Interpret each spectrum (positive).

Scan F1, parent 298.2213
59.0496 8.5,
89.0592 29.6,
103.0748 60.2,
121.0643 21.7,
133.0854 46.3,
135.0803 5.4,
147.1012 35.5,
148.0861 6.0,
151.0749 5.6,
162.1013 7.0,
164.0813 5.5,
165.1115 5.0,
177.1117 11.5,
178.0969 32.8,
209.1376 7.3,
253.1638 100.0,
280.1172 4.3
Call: Likely formula C13H28O6 ([M+NH4]+, ion C13H32NO6+). Likely class: Organooxygen compounds. tR 2.9 min.
Assigned peaks: 253.1638: C11H25O6+ loss of C2H7N; 209.1376: C9H21O5+ loss of C4H11NO; 165.1115: C7H17O4+; 151.0749: C9H11O2+; 147.1012: C7H15O3+; 135.0803: C9H11O+; 133.0854: C6H13O3+; 121.0643: C8H9O+; 103.0748: C5H11O2+; 89.0592: C4H9O2+; 59.0496: C3H7O+

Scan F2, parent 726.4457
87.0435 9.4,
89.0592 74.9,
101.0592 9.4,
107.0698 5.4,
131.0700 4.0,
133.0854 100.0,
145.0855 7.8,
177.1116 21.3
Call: Likely formula C31H64O17 ([M+NH4]+, ion C31H68NO17+). Likely class: Glycerolipids. tR 4.2 min.
Structure candidates for C31H64O17 [M+NH4]+, most likely first: OCCOCCOCCOCCOCCOCCOCCOCC(O)COCCOCCOCCOCCOCCOCCOCCO (in silico), p=7%; OCCOCCOCCOCCOCCOCCOCCOCCOCC(O)COCCOCCOCCOCCOCCOCCO (in silico), p=3%; other, p=90%
Assigned peaks: 177.1116: C8H17O4+; 145.0855: C7H13O3+; 133.0854: C6H13O3+; 131.0700: C6H11O3+; 107.0698: C4H11O3+; 101.0592: C5H9O2+; 89.0592: C4H9O2+; 87.0435: C4H7O2+

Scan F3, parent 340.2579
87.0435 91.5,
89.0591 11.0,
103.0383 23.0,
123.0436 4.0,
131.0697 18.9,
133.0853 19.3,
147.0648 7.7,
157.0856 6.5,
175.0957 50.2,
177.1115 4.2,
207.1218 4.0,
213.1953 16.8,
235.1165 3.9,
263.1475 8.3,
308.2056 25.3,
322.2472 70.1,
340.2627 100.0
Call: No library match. Formula: undetermined. Mass differences fit H2O to 322.2472. Low-mass fragments fit 157.0856 C8H13O3+, 133.0853 C6H13O3+, 131.0697 C6H11O3+, 103.0383 C4H7O3+, 89.0591 C4H9O2+, 87.0435 C4H7O2+. tR 3.6 min.

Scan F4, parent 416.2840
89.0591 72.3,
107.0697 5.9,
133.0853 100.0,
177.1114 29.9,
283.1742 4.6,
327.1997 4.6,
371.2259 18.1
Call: Likely formula C18H38O9 ([M+NH4]+, ion C18H42NO9+). Likely class: Organooxygen compounds. tR 3.1 min.
Structure candidates for C18H38O9 [M+NH4]+, most likely first: 3,6,9,12,15,18,21,24-octaoxahexacosan-1-ol, CCOCCOCCOCCOCCOCCOCCOCCOCCO, p=41%; other, p=59%
Assigned peaks: 371.2259: C16H35O9+ loss of C2H7N; 327.1997: C14H31O8+ loss of C4H11NO; 283.1742: C12H27O7+; 177.1114: C8H17O4+; 133.0853: C6H13O3+; 107.0697: C4H11O3+; 89.0591: C4H9O2+

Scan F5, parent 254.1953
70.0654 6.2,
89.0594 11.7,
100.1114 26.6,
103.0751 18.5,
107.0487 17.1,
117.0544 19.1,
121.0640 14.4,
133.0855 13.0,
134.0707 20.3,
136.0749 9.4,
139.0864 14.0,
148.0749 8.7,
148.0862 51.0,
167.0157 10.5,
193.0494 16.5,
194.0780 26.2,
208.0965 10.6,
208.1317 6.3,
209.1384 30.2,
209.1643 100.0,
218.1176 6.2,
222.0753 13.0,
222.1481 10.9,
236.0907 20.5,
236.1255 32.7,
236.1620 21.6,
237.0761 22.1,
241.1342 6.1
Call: Tentative composition C11H28NO5+. A better scan would help confirm this. tR 2.6 min.

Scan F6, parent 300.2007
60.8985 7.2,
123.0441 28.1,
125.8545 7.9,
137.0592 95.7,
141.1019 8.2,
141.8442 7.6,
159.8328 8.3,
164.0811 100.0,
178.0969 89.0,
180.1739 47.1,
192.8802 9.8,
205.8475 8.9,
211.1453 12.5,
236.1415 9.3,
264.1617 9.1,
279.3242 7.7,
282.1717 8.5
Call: Ion formula C12H30NO7+; adduct and structure open. A better scan would help confirm this. tR 2.7 min.

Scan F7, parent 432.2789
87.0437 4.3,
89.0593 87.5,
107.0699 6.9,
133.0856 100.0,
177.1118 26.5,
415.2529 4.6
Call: [M+NH4]+ of C18H38O10, probably Nonaethylene glycol, OCCOCCOCCOCCOCCOCCOCCOCCOCCO. Likely class: Organooxygen compounds. tR 3.4 min.
Structure candidates for C18H38O10 [M+NH4]+, most likely first: Nonaethylene glycol, OCCOCCOCCOCCOCCOCCOCCOCCOCCO, p=88%; other, p=12%
Assigned peaks: 415.2529: C18H39O10+ loss of NH3; 177.1118: C8H17O4+ (piece *CCOCCOCCOCCO); 133.0856: C6H13O3+ (piece *CCOCCOCCO); 107.0699: C4H11O3+ (piece *OCCOCCO); 89.0593: C4H9O2+ (piece *CCOCCO); 87.0437: C4H7O2+

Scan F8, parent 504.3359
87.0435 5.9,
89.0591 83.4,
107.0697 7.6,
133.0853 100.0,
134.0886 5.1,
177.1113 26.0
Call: Tentatively CCOCCOCCOCCOCCOCCOCCOCCOCCOCCOCCO (C22H46O11, [M+NH4]+). tR 3.6 min.
Structure candidates for C22H46O11 [M+NH4]+, most likely first: CCOCCOCCOCCOCCOCCOCCOCCOCCOCCOCCO, p=64%; OCCOCCOCCOCCOCCCCOCCOCCOCCOCCOCCO, p=3%; other, p=33%
Assigned peaks: 177.1113: C8H17O4+; 133.0853: C6H13O3+; 107.0697: C4H11O3+; 89.0591: C4H9O2+; 87.0435: C4H7O2+

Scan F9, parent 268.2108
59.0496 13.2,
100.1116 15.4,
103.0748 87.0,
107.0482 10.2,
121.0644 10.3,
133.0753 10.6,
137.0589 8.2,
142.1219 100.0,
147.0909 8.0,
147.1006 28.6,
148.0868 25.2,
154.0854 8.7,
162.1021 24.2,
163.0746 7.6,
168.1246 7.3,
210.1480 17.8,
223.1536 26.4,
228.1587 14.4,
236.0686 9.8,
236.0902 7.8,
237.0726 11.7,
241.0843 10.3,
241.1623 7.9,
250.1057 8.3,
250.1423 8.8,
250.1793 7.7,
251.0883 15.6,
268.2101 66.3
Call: Tentative composition C12H30NO5+. Another ion of the same compound would help confirm this. tR 3.4 min.
Assigned peaks: 268.2101: C12H30NO5+ precursor; 223.1536: C10H23O5+ loss of C2H7N; 147.1006: C7H15O3+; 121.0644: C8H9O+; 107.0482: C7H7O+; 103.0748: C5H11O2+; 59.0496: C3H7O+

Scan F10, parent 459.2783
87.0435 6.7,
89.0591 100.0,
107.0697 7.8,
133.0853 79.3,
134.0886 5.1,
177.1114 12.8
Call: [M+H]+ of C20H42O11, probably decaethylene glycol, OCCOCCOCCOCCOCCOCCOCCOCCOCCOCCO. Likely class: Organooxygen compounds. tR 3.7 min.
Structure candidates for C20H42O11 [M+H]+, most likely first: decaethylene glycol, OCCOCCOCCOCCOCCOCCOCCOCCOCCOCCO, p=72%; other, p=28%
Assigned peaks: 177.1114: C8H17O4+ (piece *CCOCCOCCOCCO); 133.0853: C6H13O3+ (piece *CCOCCOCCO); 107.0697: C4H11O3+ (piece *OCCOCCO); 89.0591: C4H9O2+ (piece *CCOCCO); 87.0435: C4H7O2+

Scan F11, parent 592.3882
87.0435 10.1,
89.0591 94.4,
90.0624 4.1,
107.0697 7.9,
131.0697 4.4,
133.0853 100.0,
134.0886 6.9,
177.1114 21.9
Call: Likely formula C26H54O13 ([M+NH4]+, ion C26H58NO13+). Likely class: Organooxygen compounds. tR 4.0 min.
Structure candidates for C26H54O13 [M+NH4]+, most likely first: CCOCCOCCOCCOCCOCCOCCOCCOCCOCCOCCOCCOCCO, p=43%; OCCOCCOCCOCCOCCOCCCCOCCOCCOCCOCCOCCOCCO, p=5%; other, p=52%
Assigned peaks: 177.1114: C8H17O4+; 133.0853: C6H13O3+; 131.0697: C6H11O3+; 107.0697: C4H11O3+; 89.0591: C4H9O2+; 87.0435: C4H7O2+

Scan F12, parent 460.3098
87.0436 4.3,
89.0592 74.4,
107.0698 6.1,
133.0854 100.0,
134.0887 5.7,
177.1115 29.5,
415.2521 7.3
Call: Tentatively PEG-10EO, CCOCCOCCOCCOCCOCCOCCOCCOCCOCCO (C20H42O10, [M+NH4]+). Likely class: Organooxygen compounds. tR 3.4 min.
Structure candidates for C20H42O10 [M+NH4]+, most likely first: PEG-10EO, CCOCCOCCOCCOCCOCCOCCOCCOCCOCCO, p=55%; other, p=45%
Assigned peaks: 415.2521: C18H39O10+ loss of C2H7N; 177.1115: C8H17O4+; 133.0854: C6H13O3+; 107.0698: C4H11O3+; 89.0592: C4H9O2+; 87.0436: C4H7O2+

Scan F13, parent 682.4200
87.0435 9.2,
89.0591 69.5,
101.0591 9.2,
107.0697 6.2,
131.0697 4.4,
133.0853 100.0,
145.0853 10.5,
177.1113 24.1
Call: Likely formula C29H60O16 ([M+NH4]+, ion C29H64NO16+). tR 4.0 min.
Structure candidates for C29H60O16 [M+NH4]+, most likely first: OCCOCCOCCOCCOCCOCCOCCOCC(O)COCCOCCOCCOCCOCCOCCO (in silico), p=9%; COC(O)COCCOCCOCCOCCOCCOCCOCCOCCOCCOCCOCCOCCOCCO, p=5%; OCCOCCOCCOCCOCCOCCOCC(O)CC(O)COCCOCCOCCOCCOCCOCCO (in silico), p=3%; other, p=83%
Assigned peaks: 177.1113: C8H17O4+; 145.0853: C7H13O3+; 133.0853: C6H13O3+; 131.0697: C6H11O3+; 107.0697: C4H11O3+; 101.0591: C5H9O2+; 89.0591: C4H9O2+; 87.0435: C4H7O2+

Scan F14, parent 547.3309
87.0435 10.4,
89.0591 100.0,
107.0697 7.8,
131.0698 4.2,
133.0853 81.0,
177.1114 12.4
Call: [M+H]+ of C24H50O13, probably dodecaethylene glycol, OCCOCCOCCOCCOCCOCCOCCOCCOCCOCCOCCOCCO. tR 4.0 min.
Structure candidates for C24H50O13 [M+H]+, most likely first: dodecaethylene glycol, OCCOCCOCCOCCOCCOCCOCCOCCOCCOCCOCCOCCO, p=84%; other, p=16%
Assigned peaks: 177.1114: C8H17O4+ (piece *CCOCCOCCOCCO); 133.0853: C6H13O3+ (piece *CCOCCOCCO); 131.0698: C6H11O3+; 107.0697: C4H11O3+ (piece *OCCOCCO); 89.0591: C4H9O2+ (piece *CCOCCO); 87.0435: C4H7O2+

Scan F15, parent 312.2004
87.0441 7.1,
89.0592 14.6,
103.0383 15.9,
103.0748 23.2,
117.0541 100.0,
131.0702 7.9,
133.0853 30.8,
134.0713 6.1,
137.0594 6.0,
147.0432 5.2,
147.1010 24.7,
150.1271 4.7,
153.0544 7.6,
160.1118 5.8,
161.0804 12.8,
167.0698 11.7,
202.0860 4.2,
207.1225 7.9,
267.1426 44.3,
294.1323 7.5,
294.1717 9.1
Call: Likely formula C13H26O7 ([M+NH4]+, ion C13H30NO7+). tR 3.0 min.
Structure candidates for C13H26O7 [M+NH4]+, most likely first: COCCOCCOCCOCCOCCC(=O)OC, p=47%; CCOC(=O)COCCOCCOCCOCCOC, p=4%; other, p=49%
Assigned peaks: 267.1426: C11H23O7+ loss of C2H7N; 207.1225: C9H19O5+; 167.0698: C9H11O3+; 161.0804: C7H13O4+; 160.1118: C11H14N+; 153.0544: C8H9O3+; 150.1271: C10H16N+; 147.1010: C7H15O3+; 147.0432: C9H7O2+; 137.0594: C8H9O2+; 133.0853: C6H13O3+; 131.0702: C6H11O3+; 117.0541: C5H9O3+; 103.0748: C5H11O2+; 103.0383: C4H7O3+; 89.0592: C4H9O2+; 87.0441: C4H7O2+

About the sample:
Source given for the study: environmental samples
Instrument: LTQ Orbitrap Elite
Run details: material: sea spray aerosol on filter
Project: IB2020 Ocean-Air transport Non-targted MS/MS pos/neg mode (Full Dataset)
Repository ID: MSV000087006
